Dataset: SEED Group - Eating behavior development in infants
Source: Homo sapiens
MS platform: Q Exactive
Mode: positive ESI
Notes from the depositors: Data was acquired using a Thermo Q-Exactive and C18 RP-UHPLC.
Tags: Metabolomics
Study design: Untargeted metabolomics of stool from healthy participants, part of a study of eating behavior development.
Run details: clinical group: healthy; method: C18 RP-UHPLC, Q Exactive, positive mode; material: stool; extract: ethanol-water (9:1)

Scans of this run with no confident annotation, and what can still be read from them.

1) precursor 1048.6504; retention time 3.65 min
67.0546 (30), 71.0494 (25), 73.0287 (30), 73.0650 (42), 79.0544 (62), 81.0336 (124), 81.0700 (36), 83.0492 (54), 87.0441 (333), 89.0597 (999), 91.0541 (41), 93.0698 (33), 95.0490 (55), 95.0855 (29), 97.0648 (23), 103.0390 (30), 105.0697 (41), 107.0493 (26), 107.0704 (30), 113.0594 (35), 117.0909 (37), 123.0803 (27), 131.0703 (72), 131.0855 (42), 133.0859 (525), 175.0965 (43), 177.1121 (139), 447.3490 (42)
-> [M+NH4]+ of C46H94O24; best candidate, uncertain: OCCOCCOCCOCCOCCOCCOCCOCCOCCOCCOCCOCCOCCOCCOCCOCCOCCOCCOCCOCCOCCOCCOCCO. A better scan would help confirm this.
Candidates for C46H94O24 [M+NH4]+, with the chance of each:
OCCOCCOCCOCCOCCOCCOCCOCCOCCOCCOCCOCCOCCOCCOCCOCCOCCOCCOCCOCCOCCOCCOCCO, p=60%
other, p=40%
Peaks:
447.3490 = C28H47O4+
177.1121 = C8H17O4+
175.0965 = C8H15O4+
131.0855 = C10H11+
131.0703 = C6H11O3+
105.0697 = C8H9+
95.0490 = C6H7O+
91.0541 = C7H7+
89.0597 = C4H9O2+
87.0441 = C4H7O2+
83.0492 = C5H7O+
81.0336 = C5H5O+
79.0544 = C6H7+
73.0650 = C4H9O+

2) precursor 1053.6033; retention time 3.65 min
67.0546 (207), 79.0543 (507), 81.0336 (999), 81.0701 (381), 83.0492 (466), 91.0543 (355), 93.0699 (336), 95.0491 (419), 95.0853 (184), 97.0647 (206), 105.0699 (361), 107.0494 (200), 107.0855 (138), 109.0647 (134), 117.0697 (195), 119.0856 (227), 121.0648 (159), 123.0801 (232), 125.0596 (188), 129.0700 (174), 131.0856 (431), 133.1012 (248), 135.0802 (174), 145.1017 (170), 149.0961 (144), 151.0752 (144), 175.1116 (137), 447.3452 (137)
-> [M+Na]+ of C46H94O24; best candidate, uncertain: OCCOCCOCCOCCOCCOCCOCCOCCOCCOCCOCCOCCOCCOCCOCCOCCOCCOCCOCCOCCOCCOCCOCCO. This ion alone may not settle the call.
Peaks:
175.1116 = C12H15O+
151.0752 = C9H11O2+
149.0961 = C10H13O+
145.1017 = C11H13+
135.0802 = C9H11O+
131.0856 = C10H11+
129.0700 = C10H9+
125.0596 = C7H9O2+
123.0801 = C8H11O+
121.0648 = C8H9O+
119.0856 = C9H11+
117.0697 = C9H9+
109.0647 = C7H9O+
107.0855 = C8H11+
107.0494 = C7H7O+
105.0699 = C8H9+
97.0647 = C6H9O+
95.0853 = C7H11+
95.0491 = C6H7O+
93.0699 = C7H9+
91.0543 = C7H7+
83.0492 = C5H7O+
81.0701 = C6H9+
81.0336 = C5H5O+
79.0543 = C6H7+
67.0546 = C5H7+

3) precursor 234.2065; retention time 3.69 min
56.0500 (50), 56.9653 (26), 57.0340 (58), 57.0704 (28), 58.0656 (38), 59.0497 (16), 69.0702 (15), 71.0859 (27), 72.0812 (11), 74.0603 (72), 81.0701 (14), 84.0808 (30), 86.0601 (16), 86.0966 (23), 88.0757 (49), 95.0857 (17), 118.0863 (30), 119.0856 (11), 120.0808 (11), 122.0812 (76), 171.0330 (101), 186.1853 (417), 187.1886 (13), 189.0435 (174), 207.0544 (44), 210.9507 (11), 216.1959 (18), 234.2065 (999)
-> Ion formula probably C12H28NO3+.
Candidates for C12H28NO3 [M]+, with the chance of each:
CCCCCCCC[N+](O)(CCO)CCO (in silico), p=14%
other, p=86%
Peaks:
234.2065 = precursor
216.1959 = C12H26NO2+ loss of H2O
186.1853 = C11H24NO+ loss of CH4O2
122.0812 = C4H12NO3+
118.0863 = C5H12NO2+
95.0857 = C7H11+
88.0757 = C4H10NO+
86.0966 = C5H12N+
84.0808 = C5H10N+
74.0603 = C3H8NO+
71.0859 = C5H11+
58.0656 = C3H8N+
57.0704 = C4H9+
57.0340 = C3H5O+
56.0500 = C3H6N+

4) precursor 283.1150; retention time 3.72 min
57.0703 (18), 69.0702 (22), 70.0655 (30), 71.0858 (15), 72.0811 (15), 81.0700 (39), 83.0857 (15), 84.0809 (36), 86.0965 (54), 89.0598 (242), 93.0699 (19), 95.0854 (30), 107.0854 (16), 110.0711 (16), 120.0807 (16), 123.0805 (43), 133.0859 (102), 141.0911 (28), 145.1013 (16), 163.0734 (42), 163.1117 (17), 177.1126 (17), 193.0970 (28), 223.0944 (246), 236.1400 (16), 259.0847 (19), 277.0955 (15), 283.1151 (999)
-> Ranked ion formulas (unconfirmed): C10H15N6O4+, score 0.28. Neutral losses: C2H4O2 to 223.0944. Small ions: 145.1013 C11H13+, 141.0911 C8H13O2+, 123.0805 C8H11O+, 120.0807 C8H10N+, 110.0711 C5H8N3+, 107.0854 C8H11+, 95.0854 C7H11+, 93.0699 C7H9+, 89.0598 C4H9O2+, 86.0965 C5H12N+, 84.0809 C5H10N+, 83.0857 C6H11+, 81.0700 C6H9+, 72.0811 C4H10N+, 71.0858 C5H11+, 70.0655 C4H8N+, 69.0702 C5H9+, 57.0703 C4H9+. Commonly read as 89.0598 (polyethylene glycol unit), 86.0965 (leucine or isoleucine immonium), though other structures fit.

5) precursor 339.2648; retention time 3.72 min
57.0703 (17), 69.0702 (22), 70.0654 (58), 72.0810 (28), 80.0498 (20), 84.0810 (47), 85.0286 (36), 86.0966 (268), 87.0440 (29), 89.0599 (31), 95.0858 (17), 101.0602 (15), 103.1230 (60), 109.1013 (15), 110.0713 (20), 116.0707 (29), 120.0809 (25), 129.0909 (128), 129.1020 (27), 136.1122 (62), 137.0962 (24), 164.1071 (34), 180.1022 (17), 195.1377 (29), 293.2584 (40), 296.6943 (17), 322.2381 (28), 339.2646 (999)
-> Ion formula probably C19H35N2O3+. A better scan would help confirm this.
Peaks:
339.2646 = precursor
322.2381 = C19H32NO3+ loss of NH3
293.2584 = C18H33N2O+ loss of CH2O2
195.1377 = C12H19O2+
180.1022 = C10H14NO2+
164.1071 = C10H14NO+
137.0962 = C9H13O+
136.1122 = C9H14N+
129.1020 = C6H13N2O+
129.0909 = C7H13O2+
120.0809 = C8H10N+
116.0707 = C5H10NO2+
109.1013 = C8H13+
103.1230 = C5H15N2+
101.0602 = C5H9O2+
95.0858 = C7H11+
87.0440 = C4H7O2+
86.0966 = C5H12N+
85.0286 = C4H5O2+
84.0810 = C5H10N+
80.0498 = C5H6N+
72.0810 = C4H10N+
70.0654 = C4H8N+
69.0702 = C5H9+
57.0703 = C4H9+

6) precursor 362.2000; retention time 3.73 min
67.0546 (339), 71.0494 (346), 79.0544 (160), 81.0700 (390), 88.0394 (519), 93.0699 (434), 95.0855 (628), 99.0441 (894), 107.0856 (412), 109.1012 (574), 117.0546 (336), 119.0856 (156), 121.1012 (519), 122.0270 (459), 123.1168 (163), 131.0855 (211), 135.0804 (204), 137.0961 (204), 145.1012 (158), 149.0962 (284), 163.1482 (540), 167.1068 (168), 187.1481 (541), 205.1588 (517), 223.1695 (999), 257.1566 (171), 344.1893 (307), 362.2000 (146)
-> C17H32NO5S+; most likely C17H31NO5S as [M+H]+. No structure assigned.
Peaks:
362.2000 = precursor
344.1893 = C17H30NO4S+ loss of H2O
257.1566 = C14H25O2S+
223.1695 = C14H23O2+
205.1588 = C14H21O+
187.1481 = C14H19+
167.1068 = C10H15O2+
163.1482 = C12H19+
149.0962 = C10H13O+
145.1012 = C11H13+
137.0961 = C9H13O+
135.0804 = C9H11O+
131.0855 = C10H11+
123.1168 = C9H15+
122.0270 = C3H8NO2S+
121.1012 = C9H13+
119.0856 = C9H11+
117.0546 = C5H9O3+
109.1012 = C8H13+
107.0856 = C8H11+
99.0441 = C5H7O2+
95.0855 = C7H11+
93.0699 = C7H9+
88.0394 = C3H6NO2+
81.0700 = C6H9+
79.0544 = C6H7+
71.0494 = C4H7O+
67.0546 = C5H7+

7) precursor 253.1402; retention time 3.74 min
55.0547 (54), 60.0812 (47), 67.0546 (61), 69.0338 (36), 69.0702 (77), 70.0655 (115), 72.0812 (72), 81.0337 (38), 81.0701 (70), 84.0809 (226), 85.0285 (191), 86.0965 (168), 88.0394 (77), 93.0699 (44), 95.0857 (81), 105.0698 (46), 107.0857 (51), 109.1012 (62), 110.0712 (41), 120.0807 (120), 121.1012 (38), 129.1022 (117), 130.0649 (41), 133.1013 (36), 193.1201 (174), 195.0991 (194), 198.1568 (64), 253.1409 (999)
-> Ranked ion formulas (unconfirmed): C10H17N6O2+, score 0.17. Neutral losses: C2H4O2 to 193.1201. Small ions: 130.0649 C9H8N+, 110.0712 C5H8N3+, 109.1012 C8H13+, 95.0857 C7H11+, 88.0394 C3H6NO2+, 86.0965 C5H12N+, 85.0285 C4H5O2+, 84.0809 C5H10N+, 81.0701 C6H9+, 72.0812 C4H10N+, 70.0655 C4H8N+, 69.0702 C5H9+, 69.0338 C4H5O+, 67.0546 C5H7+, 60.0812 C3H10N+, 55.0547 C4H7+. Commonly read as 130.0649 (indole methylene), 110.0712 (histidine immonium), 86.0965 (leucine or isoleucine immonium), though other structures fit.

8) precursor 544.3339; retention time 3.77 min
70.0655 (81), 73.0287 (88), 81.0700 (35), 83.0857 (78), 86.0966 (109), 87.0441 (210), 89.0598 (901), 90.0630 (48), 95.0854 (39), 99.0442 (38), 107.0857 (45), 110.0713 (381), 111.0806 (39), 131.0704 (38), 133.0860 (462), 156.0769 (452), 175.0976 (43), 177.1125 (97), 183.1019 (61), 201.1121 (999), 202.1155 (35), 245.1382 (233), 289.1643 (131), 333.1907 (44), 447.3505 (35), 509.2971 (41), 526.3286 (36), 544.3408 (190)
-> [M+NH4]+ of C24H46O12; best candidate, uncertain: O=C(CCCCCCC(=O)OCCOCCOCCOCCO)OCCOCCOCCOCCO.
Candidates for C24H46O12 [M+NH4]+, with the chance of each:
O=C(CCCCCCC(=O)OCCOCCOCCOCCO)OCCOCCOCCOCCO, p=56%
other, p=44%
Peaks:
509.2971 = C24H45O11+ loss of H2O + NH3
289.1643 = C14H25O6+
245.1382 = C12H21O5+
201.1121 = C10H17O4+
183.1019 = C10H15O3+
177.1125 = C8H17O4+
107.0857 = C8H11+
89.0598 = C4H9O2+
87.0441 = C4H7O2+
83.0857 = C6H11+
73.0287 = C3H5O2+

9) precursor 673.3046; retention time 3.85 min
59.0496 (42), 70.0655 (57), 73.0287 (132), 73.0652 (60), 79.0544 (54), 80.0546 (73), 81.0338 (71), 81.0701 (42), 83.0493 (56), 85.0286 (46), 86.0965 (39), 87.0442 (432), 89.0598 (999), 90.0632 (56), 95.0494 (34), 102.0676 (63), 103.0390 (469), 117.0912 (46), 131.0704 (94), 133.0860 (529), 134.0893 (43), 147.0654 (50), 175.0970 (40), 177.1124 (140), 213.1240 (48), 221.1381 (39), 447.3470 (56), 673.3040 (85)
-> Ranked ion formulas (unconfirmed): C32H49O15+, score 0.59. Top candidate: [M+H]+ of C32H48O15. Under C32H49O15+: main product ions: 177.1124 C8H17O4+, 147.0654 C6H11O4+, 131.0704 C6H11O3+, 117.0912 C6H13O2+, 103.0390 C4H7O3+, 89.0598 C4H9O2+, 87.0442 C4H7O2+, 85.0286 C4H5O2+, 83.0493 C5H7O+, 81.0701 C6H9+, 81.0338 C5H5O+, 79.0544 C6H7+, 73.0652 C4H9O+, 73.0287 C3H5O2+, 59.0496 C3H7O+.

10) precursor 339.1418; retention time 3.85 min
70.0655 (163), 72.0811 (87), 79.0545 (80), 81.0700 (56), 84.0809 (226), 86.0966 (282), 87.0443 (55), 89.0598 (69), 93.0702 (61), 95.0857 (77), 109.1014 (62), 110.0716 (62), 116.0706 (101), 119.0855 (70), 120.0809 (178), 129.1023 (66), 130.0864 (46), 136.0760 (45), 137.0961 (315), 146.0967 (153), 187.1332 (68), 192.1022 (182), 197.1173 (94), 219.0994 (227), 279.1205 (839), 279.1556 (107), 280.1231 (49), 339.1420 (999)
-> Neutral losses: C2H4O2 to 279.1205. Small ions: 146.0967 C10H12N+, 136.0760 C8H10NO+, 130.0864 C6H12NO2+, 120.0809 C8H10N+, 119.0855 C9H11+, 116.0706 C5H10NO2+, 109.1014 C8H13+, 95.0857 C7H11+, 93.0702 C7H9+, 89.0598 C4H9O2+, 87.0443 C4H7O2+, 86.0966 C5H12N+, 84.0809 C5H10N+, 81.0700 C6H9+, 79.0545 C6H7+, 72.0811 C4H10N+, 70.0655 C4H8N+. Commonly read as 120.0809 (phenylalanine immonium), 86.0966 (leucine or isoleucine immonium), 84.0809 (lysine or pipecolate immonium), though other structures fit.

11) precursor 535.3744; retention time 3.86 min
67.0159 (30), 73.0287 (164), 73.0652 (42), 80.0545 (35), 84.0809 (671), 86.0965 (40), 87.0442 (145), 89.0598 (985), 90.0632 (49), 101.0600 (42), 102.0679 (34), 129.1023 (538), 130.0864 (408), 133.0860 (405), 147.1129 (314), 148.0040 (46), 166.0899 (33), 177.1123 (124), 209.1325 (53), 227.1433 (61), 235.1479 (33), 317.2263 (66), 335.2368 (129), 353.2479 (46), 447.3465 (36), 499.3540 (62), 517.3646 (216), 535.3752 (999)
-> C30H51N2O6+; most likely C30H50N2O6 as [M+H]+. No structure assigned. Class: Steroids and steroid derivatives.
Candidates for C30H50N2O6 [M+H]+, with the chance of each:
CC(CCC(=O)NC(CCCCN)C(=O)O)C1CCC2C3C(=O)CC4CC(O)CCC4(C)C3CC(O)C12C (in silico), p=12%
other, p=88%
Peaks:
535.3752 = precursor
517.3646 = C30H49N2O5+ loss of H2O
499.3540 = C30H47N2O4+ loss of 2 H2O
227.1433 = C16H19O+
209.1325 = C16H17+
147.1129 = C6H15N2O2+
130.0864 = C6H12NO2+
129.1023 = C6H13N2O+
101.0600 = C5H9O2+
87.0442 = C4H7O2+
86.0965 = C5H12N+
84.0809 = C5H10N+
73.0652 = C4H9O+
73.0287 = C3H5O2+

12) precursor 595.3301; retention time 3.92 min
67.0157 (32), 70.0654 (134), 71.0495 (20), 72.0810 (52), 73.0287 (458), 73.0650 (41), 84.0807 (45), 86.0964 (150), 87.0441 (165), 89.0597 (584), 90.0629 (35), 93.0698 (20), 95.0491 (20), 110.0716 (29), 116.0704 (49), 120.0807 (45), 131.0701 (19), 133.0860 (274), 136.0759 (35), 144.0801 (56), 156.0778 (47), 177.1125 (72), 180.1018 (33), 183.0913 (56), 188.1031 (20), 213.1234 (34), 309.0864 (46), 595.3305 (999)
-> Small ions: 144.0801 C10H10N+, 136.0759 C8H10NO+, 120.0807 C8H10N+, 116.0704 C5H10NO2+, 89.0597 C4H9O2+, 87.0441 C4H7O2+, 86.0964 C5H12N+, 84.0807 C5H10N+, 73.0650 C4H9O+, 73.0287 C3H5O2+, 72.0810 C4H10N+, 70.0654 C4H8N+. Commonly read as 89.0597 (polyethylene glycol unit), 86.0964 (leucine or isoleucine immonium), 70.0654 (proline immonium), though other structures fit.

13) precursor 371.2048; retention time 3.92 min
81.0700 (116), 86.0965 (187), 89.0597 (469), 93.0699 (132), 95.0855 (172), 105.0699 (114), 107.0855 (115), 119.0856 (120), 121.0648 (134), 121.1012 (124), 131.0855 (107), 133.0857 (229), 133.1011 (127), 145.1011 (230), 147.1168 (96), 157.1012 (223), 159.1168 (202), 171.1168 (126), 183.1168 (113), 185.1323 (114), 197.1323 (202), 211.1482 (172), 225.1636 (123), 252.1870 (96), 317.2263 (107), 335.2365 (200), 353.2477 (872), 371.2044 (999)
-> Small ions: 171.1168 C13H15+, 159.1168 C12H15+, 157.1012 C12H13+, 147.1168 C11H15+, 145.1011 C11H13+, 131.0855 C10H11+, 121.1012 C9H13+, 119.0856 C9H11+, 107.0855 C8H11+, 105.0699 C8H9+, 95.0855 C7H11+, 93.0699 C7H9+, 89.0597 C4H9O2+, 86.0965 C5H12N+, 81.0700 C6H9+. Commonly read as 89.0597 (polyethylene glycol unit), 86.0965 (leucine or isoleucine immonium), though other structures fit.

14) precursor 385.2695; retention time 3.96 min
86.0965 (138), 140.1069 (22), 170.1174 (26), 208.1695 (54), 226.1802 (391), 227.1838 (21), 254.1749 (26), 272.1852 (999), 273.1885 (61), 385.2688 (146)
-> Ion formula probably C20H37N2O5+.
Peaks:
385.2688 = precursor
272.1852 = C14H26NO4+
226.1802 = C13H24NO2+
208.1695 = C13H22NO+
86.0965 = C5H12N+

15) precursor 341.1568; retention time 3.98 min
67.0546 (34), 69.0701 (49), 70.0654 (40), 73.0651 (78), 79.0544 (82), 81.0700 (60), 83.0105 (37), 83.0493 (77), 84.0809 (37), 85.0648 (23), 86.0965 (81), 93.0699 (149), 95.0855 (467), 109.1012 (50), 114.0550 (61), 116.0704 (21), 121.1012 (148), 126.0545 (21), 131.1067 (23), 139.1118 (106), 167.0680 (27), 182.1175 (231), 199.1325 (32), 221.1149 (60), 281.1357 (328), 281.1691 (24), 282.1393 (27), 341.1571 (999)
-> Neutral losses: C2H4O2 to 281.1357. Small ions: 121.1012 C9H13+, 114.0550 C5H8NO2+, 109.1012 C8H13+, 95.0855 C7H11+, 93.0699 C7H9+, 86.0965 C5H12N+, 84.0809 C5H10N+, 83.0493 C5H7O+, 81.0700 C6H9+, 79.0544 C6H7+, 73.0651 C4H9O+, 70.0654 C4H8N+, 69.0701 C5H9+, 67.0546 C5H7+. Commonly read as 86.0965 (leucine or isoleucine immonium), though other structures fit.

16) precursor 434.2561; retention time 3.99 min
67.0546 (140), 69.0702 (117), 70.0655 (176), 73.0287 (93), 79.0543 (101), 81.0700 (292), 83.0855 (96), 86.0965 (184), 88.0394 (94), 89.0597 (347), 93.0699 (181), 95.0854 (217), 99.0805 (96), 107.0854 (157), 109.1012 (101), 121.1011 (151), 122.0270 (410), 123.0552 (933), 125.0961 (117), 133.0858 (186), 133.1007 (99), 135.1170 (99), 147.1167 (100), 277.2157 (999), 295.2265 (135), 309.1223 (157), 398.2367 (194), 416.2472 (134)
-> C21H40NO6S+; most likely C21H39NO6S as [M+H]+. No structure assigned. A better scan would help confirm this.
Peaks:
416.2472 = C21H38NO5S+ loss of H2O
398.2367 = C21H36NO4S+ loss of 2 H2O
295.2265 = C18H31O3+
277.2157 = C18H29O2+
147.1167 = C11H15+
135.1170 = C10H15+
125.0961 = C8H13O+
122.0270 = C3H8NO2S+
121.1011 = C9H13+
109.1012 = C8H13+
107.0854 = C8H11+
99.0805 = C6H11O+
95.0854 = C7H11+
93.0699 = C7H9+
88.0394 = C3H6NO2+
86.0965 = C5H12N+
83.0855 = C6H11+
81.0700 = C6H9+
79.0543 = C6H7+
73.0287 = C3H5O2+
70.0655 = C4H8N+
69.0702 = C5H9+
67.0546 = C5H7+

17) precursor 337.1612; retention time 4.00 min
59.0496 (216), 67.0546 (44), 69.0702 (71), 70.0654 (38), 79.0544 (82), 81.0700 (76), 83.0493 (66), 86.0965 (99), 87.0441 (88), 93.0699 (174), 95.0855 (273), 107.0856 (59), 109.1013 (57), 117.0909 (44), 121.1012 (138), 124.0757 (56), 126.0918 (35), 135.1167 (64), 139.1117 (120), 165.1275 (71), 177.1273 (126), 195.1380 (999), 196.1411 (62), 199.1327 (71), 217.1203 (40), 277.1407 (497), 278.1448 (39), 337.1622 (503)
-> C16H26NaO6+; most likely C16H26O6 as [M+Na]+. No structure assigned.
Peaks:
337.1622 = precursor
277.1407 = C14H22NaO4+ loss of C2H4O2
217.1203 = C12H18NaO2+
199.1327 = C11H19O3+
195.1380 = C12H19O2+
177.1273 = C12H17O+
165.1275 = C11H17O+
139.1117 = C9H15O+
135.1167 = C10H15+
121.1012 = C9H13+
117.0909 = C6H13O2+
109.1013 = C8H13+
107.0856 = C8H11+
95.0855 = C7H11+
93.0699 = C7H9+
87.0441 = C4H7O2+
83.0493 = C5H7O+
81.0700 = C6H9+
79.0544 = C6H7+
69.0702 = C5H9+
67.0546 = C5H7+
59.0496 = C3H7O+

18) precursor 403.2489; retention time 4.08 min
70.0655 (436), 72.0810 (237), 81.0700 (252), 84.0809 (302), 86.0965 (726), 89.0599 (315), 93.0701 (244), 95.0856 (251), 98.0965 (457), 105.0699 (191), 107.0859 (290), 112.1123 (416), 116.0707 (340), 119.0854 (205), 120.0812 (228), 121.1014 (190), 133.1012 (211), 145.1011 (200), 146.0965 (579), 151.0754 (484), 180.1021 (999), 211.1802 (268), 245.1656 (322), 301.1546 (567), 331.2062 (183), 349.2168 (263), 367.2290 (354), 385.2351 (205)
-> Neutral losses: 2 H2O to 367.2290, 3 H2O to 349.2168. Small ions: 146.0965 C10H12N+, 145.1011 C11H13+, 121.1014 C9H13+, 120.0812 C8H10N+, 119.0854 C9H11+, 116.0707 C5H10NO2+, 112.1123 C7H14N+, 107.0859 C8H11+, 105.0699 C8H9+, 98.0965 C6H12N+, 95.0856 C7H11+, 93.0701 C7H9+, 89.0599 C4H9O2+, 86.0965 C5H12N+, 84.0809 C5H10N+, 81.0700 C6H9+, 72.0810 C4H10N+, 70.0655 C4H8N+. Commonly read as 120.0812 (phenylalanine immonium), 89.0599 (polyethylene glycol unit), 86.0965 (leucine or isoleucine immonium), though other structures fit.

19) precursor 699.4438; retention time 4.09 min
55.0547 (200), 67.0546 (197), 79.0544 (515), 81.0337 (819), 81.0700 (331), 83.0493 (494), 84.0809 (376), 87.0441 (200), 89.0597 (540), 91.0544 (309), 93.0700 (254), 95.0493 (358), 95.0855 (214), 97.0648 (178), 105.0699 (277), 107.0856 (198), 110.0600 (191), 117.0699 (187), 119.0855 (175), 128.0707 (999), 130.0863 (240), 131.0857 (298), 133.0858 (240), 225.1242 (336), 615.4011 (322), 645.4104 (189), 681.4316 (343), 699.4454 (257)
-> Ranked ion formulas (unconfirmed): C36H63N2O11+, score 0.29. Neutral losses: H2O to 681.4316, 3 H2O to 645.4104. Small ions: 131.0857 C10H11+, 119.0855 C9H11+, 117.0699 C9H9+, 107.0856 C8H11+, 105.0699 C8H9+, 95.0855 C7H11+, 95.0493 C6H7O+, 93.0700 C7H9+, 91.0544 C7H7+, 89.0597 C4H9O2+, 87.0441 C4H7O2+, 84.0809 C5H10N+, 83.0493 C5H7O+, 81.0700 C6H9+, 81.0337 C5H5O+, 79.0544 C6H7+, 67.0546 C5H7+, 55.0547 C4H7+. Commonly read as 91.0544 (benzyl or tropylium), 89.0597 (polyethylene glycol unit), 84.0809 (lysine or pipecolate immonium), though other structures fit.
